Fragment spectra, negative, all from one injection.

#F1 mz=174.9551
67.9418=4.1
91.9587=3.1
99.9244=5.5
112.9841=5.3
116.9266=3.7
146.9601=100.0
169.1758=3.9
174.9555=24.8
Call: Reads as inorganic or metal-containing ion. This scan alone may not settle the call. Retention time: 16.0 min. Energy setting: 21.5.

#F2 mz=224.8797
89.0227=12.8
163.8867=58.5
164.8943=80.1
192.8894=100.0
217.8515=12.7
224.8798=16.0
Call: Reads as inorganic or metal-containing ion. Retention time: 16.0 min. Energy setting: 21.5.

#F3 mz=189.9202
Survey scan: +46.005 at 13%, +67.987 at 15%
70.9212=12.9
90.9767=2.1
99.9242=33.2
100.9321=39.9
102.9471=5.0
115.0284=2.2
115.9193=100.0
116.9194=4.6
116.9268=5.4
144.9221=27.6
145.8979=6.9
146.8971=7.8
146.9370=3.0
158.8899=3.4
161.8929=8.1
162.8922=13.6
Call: Reads as inorganic or metal-containing ion. Retention time: 15.9 min. Energy setting: 21.5.

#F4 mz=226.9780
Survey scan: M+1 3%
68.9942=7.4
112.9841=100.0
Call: Reads as inorganic or metal-containing ion. This scan alone may not settle the call. Retention time: 15.9 min. Energy setting: 21.5.

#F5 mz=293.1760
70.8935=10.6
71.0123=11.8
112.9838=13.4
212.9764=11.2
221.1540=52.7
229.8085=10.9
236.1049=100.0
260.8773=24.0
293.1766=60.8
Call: Likely formula C17H26O4 ([M-H]-, ion C17H25O4-). This scan alone may not settle the call. Retention time: 15.9 min. Energy setting: 21.5.
Peaks: 293.1766 C17H25O4- (precursor) | 236.1049 C13H16O4-• | 221.1540 C14H21O2- (loss of C3H4O2)

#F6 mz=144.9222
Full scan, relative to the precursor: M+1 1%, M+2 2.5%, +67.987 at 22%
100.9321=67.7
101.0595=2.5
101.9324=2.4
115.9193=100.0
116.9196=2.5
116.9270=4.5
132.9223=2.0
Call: Reads as inorganic or metal-containing ion. Retention time: 15.9 min. Energy setting: 21.5.

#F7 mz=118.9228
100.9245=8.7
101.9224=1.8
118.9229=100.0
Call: Reads as inorganic or metal-containing ion. This scan alone may not settle the call. The spectrum may be mixed. Retention time: 16.0 min. Energy setting: 21.5.

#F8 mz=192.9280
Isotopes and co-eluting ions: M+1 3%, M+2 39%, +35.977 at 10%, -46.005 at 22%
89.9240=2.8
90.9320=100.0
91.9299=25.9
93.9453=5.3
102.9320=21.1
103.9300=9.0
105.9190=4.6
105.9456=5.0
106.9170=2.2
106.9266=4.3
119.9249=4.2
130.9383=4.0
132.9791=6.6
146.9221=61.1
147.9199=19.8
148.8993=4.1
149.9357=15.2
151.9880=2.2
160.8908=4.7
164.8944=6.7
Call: Reads as inorganic or metal-containing ion. Retention time: 15.9 min. Energy setting: 21.5.

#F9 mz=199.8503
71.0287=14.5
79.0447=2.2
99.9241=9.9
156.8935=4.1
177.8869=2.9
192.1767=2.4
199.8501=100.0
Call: Reads as inorganic or metal-containing ion. This scan alone may not settle the call. Retention time: 16.0 min. Energy setting: 21.5.

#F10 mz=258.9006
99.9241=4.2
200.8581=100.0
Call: Reads as inorganic or metal-containing ion. This scan alone may not settle the call. Retention time: 16.0 min. Energy setting: 21.5.

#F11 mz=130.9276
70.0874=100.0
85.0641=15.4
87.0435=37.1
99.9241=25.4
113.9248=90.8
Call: Reads as inorganic or metal-containing ion. This scan alone may not settle the call. Retention time: 16.0 min. Energy setting: 21.5.

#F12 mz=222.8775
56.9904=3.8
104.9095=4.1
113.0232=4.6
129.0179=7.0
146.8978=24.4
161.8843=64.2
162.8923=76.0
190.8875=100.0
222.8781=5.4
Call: Reads as inorganic or metal-containing ion. Retention time: 16.0 min. Energy setting: 21.5.

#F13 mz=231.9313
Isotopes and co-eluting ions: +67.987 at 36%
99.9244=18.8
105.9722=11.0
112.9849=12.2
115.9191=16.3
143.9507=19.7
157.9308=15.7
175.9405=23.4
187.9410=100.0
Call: Reads as inorganic or metal-containing ion. Retention time: 15.9 min. Energy setting: 21.5.

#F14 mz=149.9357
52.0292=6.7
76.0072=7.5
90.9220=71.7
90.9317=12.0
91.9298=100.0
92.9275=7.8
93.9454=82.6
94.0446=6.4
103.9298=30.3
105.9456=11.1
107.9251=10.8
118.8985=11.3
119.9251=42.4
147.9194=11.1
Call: Reads as inorganic or metal-containing ion. Retention time: 16.0 min. Energy setting: 21.5.

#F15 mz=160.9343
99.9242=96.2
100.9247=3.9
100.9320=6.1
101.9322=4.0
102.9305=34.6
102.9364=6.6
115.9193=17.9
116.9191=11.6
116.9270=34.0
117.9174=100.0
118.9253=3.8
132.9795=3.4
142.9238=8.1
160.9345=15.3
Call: Reads as inorganic or metal-containing ion. The spectrum may be mixed. Retention time: 16.0 min. Energy setting: 21.5.

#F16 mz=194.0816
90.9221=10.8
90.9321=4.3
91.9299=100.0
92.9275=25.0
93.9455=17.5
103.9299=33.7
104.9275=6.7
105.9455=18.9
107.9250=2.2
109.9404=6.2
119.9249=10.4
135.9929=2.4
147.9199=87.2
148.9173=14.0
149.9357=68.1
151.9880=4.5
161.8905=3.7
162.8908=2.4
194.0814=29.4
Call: Reads as inorganic or metal-containing ion. The spectrum may be mixed. Retention time: 15.9 min. Energy setting: 21.5.

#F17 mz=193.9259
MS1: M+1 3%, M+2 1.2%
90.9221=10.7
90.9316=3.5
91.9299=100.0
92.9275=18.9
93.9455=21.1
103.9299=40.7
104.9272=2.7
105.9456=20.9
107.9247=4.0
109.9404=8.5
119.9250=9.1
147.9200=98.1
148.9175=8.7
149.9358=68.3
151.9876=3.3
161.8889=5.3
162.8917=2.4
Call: Reads as inorganic or metal-containing ion. Retention time: 15.9 min. Energy setting: 21.5.

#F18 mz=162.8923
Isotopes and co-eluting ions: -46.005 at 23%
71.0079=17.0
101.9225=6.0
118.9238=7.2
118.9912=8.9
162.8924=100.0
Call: Reads as inorganic or metal-containing ion. This scan alone may not settle the call. Retention time: 15.9 min. Energy setting: 21.5.

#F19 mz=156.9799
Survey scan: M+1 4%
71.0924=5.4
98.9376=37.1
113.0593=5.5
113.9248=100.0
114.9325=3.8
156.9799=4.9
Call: Reads as inorganic or metal-containing ion. Retention time: 16.0 min. Energy setting: 21.5.

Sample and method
Sample origin: Solanum lycopersicum
Mass spectrometer: Thermo Q Exactive Plus Orbitrap
Material: roots
Extract: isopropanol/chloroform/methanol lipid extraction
Treatment: control (no waterlogging)
Method: C30 reversed phase, negative mode
Strain: Moneymaker
This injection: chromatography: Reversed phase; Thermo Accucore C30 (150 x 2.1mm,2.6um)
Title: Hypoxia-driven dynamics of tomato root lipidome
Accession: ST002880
